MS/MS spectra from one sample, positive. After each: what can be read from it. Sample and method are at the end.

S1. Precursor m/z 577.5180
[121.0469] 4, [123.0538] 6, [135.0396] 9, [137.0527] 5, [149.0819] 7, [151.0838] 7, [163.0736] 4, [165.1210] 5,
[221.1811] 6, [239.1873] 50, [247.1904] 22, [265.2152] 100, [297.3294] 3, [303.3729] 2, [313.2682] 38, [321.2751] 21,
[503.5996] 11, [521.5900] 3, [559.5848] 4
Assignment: Assigned ions: 265.2152 C17H29O2+, 247.1904 C13H27O4+. Best ion formula, uncertain: C37H69O4+. (p = 0.54). Retention 60.0 min.

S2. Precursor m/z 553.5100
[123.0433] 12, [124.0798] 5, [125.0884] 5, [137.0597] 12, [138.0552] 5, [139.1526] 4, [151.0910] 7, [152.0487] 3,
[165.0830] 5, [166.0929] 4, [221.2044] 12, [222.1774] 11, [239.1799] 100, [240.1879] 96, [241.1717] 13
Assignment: Ranked ion formulas (unconfirmed): C35H70O2P+ (score 0.19, explains 60%). Retention 59.8 min.

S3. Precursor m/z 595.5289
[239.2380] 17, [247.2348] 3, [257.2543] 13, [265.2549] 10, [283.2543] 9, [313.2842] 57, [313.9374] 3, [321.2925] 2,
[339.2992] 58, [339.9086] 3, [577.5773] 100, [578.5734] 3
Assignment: Best ion formula, uncertain: C37H71O5+. Some main peaks are unassigned, so the spectrum may be mixed. Retention 60.1 min.

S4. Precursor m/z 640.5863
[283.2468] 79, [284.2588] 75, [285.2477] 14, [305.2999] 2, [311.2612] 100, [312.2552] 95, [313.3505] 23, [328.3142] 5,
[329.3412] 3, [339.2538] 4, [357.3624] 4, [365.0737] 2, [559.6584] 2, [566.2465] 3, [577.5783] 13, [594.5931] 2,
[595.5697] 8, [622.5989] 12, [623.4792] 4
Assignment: Best ion formula, uncertain: C39H78NO5+. Retention 60.0 min.

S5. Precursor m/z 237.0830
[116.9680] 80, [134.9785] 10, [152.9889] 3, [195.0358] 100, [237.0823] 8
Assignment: Probably not a sample metabolite as such: calcium adduct ion, CaC8H21O3S+. (p = 0.93). Retention 59.9 min.

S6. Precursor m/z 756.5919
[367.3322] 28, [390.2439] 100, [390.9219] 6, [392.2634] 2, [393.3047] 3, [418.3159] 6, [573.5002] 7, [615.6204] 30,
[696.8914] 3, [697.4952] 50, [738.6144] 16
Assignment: Composition C43H83NO7P+; not identified further. A better scan would help confirm this. Retention 60.0 min.

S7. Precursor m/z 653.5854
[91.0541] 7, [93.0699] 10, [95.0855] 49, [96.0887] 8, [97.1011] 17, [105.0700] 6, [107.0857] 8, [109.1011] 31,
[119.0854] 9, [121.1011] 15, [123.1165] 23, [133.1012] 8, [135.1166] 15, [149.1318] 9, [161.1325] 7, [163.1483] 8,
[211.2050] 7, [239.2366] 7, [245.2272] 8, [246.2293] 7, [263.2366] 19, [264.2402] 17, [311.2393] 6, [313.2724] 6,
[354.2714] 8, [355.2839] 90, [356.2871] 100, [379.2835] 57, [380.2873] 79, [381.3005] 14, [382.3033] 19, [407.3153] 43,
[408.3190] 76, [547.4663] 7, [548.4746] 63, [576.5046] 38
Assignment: Fragments with one fitting formula: 149.1318 C11H17+, 135.1166 C10H15+, 123.1165 C9H15+, 121.1011 C9H13+, 109.1011 C8H13+, 97.1011 C7H13+, 95.0855 C7H11+, 93.0699 C7H9+. Retention 60.1 min.

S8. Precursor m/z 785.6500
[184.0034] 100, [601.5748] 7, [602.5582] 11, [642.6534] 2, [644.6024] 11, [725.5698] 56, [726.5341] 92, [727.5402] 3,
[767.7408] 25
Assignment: Best ion formula, uncertain: C45H90N2O6P+. A better scan would help confirm this. Retention 60.2 min.

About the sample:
Organism or sample type: Mus musculus
Acquired on: LTQ Orbitrap Velos
Treatment: mock infection (PBS)
Time: 1 days
Material: lung
Method: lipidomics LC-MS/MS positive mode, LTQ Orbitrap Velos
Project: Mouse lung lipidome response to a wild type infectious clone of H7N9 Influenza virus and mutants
Tags: omics, lipidomics, H7N9
Accession: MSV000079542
